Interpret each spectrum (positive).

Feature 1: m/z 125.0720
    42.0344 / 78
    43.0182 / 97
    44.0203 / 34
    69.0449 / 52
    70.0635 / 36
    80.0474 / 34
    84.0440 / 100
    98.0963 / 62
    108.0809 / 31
Low-mass fragments fit 84.0440 C4H6NO+, 69.0449 C3H5N2+, 43.0182 C2H3O+, 42.0344 C2H4N+. Often a marker: 84.0440 (glutamate or glutamine fragment); isomers are possible. Formula: undetermined. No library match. Observed at 22.1 min.

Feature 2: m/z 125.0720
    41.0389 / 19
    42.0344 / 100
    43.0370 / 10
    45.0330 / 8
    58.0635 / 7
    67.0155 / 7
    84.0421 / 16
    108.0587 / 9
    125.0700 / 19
Low-mass fragments fit 45.0330 C2H5O+, 42.0344 C2H4N+, 41.0389 C3H5+. Formula: undetermined. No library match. Observed at 22.0 min.

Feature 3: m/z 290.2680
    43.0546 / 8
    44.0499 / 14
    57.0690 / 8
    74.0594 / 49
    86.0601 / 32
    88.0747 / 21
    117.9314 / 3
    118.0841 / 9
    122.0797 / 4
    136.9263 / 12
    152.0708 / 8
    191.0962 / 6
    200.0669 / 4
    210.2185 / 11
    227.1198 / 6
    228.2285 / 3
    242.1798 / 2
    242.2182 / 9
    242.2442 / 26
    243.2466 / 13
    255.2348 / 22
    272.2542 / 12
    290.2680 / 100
Ion C16H36NO3+, likely [M+H]+ of C16H35NO3; structure open. Observed at 21.8 min.

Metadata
Sample origin: Homo sapiens
Instrument: 6545 Q-TOF LC/MS
Title: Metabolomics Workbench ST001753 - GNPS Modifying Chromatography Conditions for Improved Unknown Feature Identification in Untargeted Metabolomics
Keywords: GNPS
MassIVE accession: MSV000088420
